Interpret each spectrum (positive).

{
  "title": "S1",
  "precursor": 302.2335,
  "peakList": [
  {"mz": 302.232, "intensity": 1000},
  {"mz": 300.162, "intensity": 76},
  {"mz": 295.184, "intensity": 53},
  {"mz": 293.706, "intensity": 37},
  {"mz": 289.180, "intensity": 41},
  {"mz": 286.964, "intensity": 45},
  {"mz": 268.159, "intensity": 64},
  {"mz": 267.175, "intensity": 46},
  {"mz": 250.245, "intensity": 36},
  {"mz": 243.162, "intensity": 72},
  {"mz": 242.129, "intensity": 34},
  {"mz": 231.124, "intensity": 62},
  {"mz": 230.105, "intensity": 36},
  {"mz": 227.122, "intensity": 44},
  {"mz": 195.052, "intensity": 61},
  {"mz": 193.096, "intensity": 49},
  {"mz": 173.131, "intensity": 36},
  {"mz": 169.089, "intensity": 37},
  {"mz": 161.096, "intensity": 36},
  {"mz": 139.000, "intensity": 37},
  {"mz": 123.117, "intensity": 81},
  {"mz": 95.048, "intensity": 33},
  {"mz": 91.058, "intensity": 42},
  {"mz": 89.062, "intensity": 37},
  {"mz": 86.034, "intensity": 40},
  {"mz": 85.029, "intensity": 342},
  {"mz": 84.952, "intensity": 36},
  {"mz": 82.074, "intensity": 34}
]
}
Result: Tentative composition C16H32NO4+. Retention 6.0 min.

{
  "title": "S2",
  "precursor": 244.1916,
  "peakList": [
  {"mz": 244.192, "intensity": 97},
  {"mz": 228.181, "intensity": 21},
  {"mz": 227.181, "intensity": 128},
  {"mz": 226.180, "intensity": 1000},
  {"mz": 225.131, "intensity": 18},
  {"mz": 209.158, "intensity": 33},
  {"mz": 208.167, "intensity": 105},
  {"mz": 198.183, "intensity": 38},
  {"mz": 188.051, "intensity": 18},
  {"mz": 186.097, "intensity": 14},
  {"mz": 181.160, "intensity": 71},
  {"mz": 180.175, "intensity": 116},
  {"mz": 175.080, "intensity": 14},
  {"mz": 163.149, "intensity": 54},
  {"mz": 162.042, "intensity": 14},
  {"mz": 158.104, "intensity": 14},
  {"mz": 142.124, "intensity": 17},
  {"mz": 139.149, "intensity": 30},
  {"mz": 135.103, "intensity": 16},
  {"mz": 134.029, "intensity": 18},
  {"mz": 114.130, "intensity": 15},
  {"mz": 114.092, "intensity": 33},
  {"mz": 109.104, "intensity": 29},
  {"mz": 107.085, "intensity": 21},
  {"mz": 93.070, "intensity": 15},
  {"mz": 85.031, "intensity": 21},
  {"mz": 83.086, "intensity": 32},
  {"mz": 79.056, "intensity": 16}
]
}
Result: Ion C13H26NO3+, likely [M+H]+ of C13H25NO3; structure open. A better scan would help confirm this. Retention 6.0 min.
Peak formulas, by exact mass: 244.192 C13H26NO3+ (precursor); 226.180 C13H24NO2+ loss of H2O; 180.175 C12H22N+ loss of CH2O2 + H2O; 163.149 C12H19+ loss of CH7NO3
Chance of each structure for C13H25NO3 [M+H]+: N-Undecanoylglycine, CCCCCCCCCCC(=O)NCC(=O)O: 0.18; other: 0.82

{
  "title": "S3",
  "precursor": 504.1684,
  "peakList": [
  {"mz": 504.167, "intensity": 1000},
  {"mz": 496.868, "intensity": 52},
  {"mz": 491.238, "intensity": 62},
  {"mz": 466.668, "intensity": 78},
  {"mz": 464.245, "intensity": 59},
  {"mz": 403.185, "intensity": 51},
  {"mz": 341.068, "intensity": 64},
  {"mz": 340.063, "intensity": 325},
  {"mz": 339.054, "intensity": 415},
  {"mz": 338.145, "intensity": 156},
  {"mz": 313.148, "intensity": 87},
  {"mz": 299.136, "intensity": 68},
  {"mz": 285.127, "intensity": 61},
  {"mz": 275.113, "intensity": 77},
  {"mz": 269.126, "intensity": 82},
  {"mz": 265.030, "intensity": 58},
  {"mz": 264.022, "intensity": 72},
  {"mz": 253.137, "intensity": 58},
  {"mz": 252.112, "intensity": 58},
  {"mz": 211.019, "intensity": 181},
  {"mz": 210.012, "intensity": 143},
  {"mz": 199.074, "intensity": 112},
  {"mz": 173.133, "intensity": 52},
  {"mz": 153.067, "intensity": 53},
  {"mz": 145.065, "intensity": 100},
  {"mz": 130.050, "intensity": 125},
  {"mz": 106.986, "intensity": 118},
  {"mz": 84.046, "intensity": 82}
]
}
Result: Small ions: 173.133 C13H17+, 130.050 C5H8NO3+. Formula: undetermined. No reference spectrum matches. Retention 6.0 min.

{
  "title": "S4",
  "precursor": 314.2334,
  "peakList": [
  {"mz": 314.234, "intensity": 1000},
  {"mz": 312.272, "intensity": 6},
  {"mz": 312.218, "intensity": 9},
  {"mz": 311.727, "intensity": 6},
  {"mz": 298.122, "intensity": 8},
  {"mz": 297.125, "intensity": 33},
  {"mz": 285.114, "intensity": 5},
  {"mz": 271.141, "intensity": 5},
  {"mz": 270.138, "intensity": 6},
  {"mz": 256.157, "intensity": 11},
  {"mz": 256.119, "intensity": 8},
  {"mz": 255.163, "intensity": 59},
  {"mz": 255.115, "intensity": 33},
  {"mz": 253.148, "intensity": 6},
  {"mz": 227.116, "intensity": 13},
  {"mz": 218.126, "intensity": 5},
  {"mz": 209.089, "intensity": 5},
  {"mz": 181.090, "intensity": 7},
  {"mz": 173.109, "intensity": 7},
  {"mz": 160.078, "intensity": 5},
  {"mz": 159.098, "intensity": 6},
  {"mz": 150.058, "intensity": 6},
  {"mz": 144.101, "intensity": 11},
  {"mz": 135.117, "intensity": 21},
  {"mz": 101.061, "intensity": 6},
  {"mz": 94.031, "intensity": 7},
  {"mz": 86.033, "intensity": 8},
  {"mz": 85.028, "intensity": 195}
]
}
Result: The ion is C17H32NO4+. Likely class: Fatty Acyls. A better scan would help confirm this. Retention 6.1 min.
Peak formulas, by exact mass: 314.234 C17H32NO4+ (precursor); 135.117 C10H15+; 85.028 C4H5O2+

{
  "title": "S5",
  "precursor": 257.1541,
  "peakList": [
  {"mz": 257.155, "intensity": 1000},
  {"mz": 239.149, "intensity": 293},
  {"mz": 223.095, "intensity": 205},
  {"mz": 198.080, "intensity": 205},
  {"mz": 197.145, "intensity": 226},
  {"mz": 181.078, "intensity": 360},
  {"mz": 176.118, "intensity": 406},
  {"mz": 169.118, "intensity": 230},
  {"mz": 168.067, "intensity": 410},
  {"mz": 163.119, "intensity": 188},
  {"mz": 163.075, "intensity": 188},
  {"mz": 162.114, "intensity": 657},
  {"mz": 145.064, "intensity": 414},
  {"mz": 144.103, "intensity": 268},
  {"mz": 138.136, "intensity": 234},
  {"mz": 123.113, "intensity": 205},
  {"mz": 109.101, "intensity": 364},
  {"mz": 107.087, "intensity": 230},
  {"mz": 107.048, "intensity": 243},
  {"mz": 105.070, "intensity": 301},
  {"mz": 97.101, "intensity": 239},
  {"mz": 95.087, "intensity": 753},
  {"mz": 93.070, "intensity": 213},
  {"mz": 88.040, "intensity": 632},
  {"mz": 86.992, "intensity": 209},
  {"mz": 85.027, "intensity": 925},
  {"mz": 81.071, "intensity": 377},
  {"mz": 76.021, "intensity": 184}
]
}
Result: Tentative composition C17H21O2+. A better scan would help confirm this. Retention 6.1 min.

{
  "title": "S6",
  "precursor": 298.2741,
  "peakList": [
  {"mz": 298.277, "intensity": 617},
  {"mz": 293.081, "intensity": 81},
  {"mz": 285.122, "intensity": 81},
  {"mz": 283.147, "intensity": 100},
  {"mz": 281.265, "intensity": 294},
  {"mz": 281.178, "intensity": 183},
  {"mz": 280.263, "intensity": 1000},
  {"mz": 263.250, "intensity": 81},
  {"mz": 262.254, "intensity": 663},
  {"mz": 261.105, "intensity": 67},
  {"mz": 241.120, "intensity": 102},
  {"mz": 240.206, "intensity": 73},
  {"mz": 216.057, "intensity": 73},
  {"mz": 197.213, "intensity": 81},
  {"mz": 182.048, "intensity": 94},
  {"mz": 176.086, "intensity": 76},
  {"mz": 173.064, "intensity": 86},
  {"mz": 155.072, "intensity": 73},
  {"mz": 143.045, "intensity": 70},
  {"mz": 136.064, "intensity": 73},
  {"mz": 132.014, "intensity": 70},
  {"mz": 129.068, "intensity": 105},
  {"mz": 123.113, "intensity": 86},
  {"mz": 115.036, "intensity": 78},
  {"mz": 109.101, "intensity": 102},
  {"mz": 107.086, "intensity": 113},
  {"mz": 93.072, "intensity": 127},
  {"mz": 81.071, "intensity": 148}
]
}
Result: Mass differences fit H2O to 280.263. Formula candidates: C18H36NO2+ 0.94. Top candidate: [M+H]+ of C18H35NO2. Under C18H36NO2+: assigned ions: 280.263 C18H34NO+, 262.254 C18H32N+, 109.101 C8H13+, 107.086 C8H11+, 81.071 C6H9+. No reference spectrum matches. Retention 6.1 min.

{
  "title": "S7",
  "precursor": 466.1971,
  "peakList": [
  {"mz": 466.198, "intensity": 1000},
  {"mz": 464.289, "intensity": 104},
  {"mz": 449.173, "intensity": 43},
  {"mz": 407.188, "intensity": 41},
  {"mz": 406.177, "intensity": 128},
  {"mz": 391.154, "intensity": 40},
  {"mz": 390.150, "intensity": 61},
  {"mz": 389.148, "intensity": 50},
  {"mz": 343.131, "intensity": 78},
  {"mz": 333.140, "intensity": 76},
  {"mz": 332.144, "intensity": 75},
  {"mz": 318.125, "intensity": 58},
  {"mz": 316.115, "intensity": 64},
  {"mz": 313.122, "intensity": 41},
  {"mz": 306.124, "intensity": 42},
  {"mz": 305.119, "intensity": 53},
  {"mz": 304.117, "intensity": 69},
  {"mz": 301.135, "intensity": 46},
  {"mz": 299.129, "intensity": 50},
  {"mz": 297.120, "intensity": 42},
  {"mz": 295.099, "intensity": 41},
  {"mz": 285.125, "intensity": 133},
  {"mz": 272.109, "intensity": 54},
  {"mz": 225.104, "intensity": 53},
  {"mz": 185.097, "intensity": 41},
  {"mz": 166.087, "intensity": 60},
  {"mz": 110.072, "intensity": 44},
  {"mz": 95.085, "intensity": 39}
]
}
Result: Tentative composition C25H28N3O6+. Retention 6.1 min.
Peak formulas, by exact mass: 466.198 C25H28N3O6+ (precursor); 449.173 C25H25N2O6+ loss of NH3; 406.177 C23H24N3O4+ loss of C2H4O2; 391.154 C24H23O5+ loss of CH5N3O; 343.131 C18H19N2O5+; 333.140 C24H17N2+; 313.122 C22H17O2+; 306.124 C18H16N3O2+; 305.119 C20H17O3+; 304.117 C16H18NO5+; 299.129 C18H19O4+; 297.120 C14H19NO6+•; 285.125 C16H17N2O3+; 272.109 C19H14NO+; 166.087 C9H12NO2+; 110.072 C5H8N3+; 95.085 C7H11+
Chance of each structure for C25H27N3O6 [M+H]+: Uroerythrin, C=CC1=C(C)C(=O)N=C1C=c1[nH]c(=Cc2[nH]c(O)c(C)c2CCC(=O)O)c(CCC(=O)O)c1C: 0.21; C=CC1=C(C)C(=Cc2[nH]c(C=C3NC(=O)C(C)=C3CCC(=O)O)c(CCC(=O)O)c2C)NC1=O: 0.05; C=CC1=C(C)C(=O)NC1=Cc1[nH]c(C=C2NC(=O)C(C)=C2CCC(=O)O)c(CCC(=O)O)c1C: 0.04; C=CC1=C(C)C(C=c2[nH]c(=Cc3[nH]c(O)c(C)c3CCC(=O)O)c(CCC(=O)O)c2C)=NC1=O: 0.04; other: 0.66

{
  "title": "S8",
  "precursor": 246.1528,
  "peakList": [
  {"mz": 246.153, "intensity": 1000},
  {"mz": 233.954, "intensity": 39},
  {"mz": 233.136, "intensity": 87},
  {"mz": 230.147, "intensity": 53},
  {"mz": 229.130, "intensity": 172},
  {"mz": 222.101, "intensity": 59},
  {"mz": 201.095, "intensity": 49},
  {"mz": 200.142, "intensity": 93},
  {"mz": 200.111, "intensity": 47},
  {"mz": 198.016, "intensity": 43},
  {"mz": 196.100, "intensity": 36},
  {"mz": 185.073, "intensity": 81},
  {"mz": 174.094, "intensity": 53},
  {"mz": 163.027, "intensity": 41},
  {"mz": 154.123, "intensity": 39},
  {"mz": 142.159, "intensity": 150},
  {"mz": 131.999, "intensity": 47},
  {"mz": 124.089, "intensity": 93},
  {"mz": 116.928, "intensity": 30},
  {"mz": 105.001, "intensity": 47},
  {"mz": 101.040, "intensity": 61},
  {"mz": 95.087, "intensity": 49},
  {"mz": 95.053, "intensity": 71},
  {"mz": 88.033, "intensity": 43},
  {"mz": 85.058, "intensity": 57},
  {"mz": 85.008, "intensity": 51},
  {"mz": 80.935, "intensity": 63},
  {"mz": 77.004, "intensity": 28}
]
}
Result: The ion is C12H24NO2S+. A better scan would help confirm this. Retention 6.1 min.

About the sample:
Mass spectrometer: maXis
Study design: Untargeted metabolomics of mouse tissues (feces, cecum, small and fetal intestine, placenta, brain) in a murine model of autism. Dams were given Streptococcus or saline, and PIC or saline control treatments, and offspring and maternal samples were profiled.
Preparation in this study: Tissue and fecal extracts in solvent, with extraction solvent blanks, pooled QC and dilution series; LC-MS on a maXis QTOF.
Run type: pooled QC
Project: CalTech murine model autism study
Tags: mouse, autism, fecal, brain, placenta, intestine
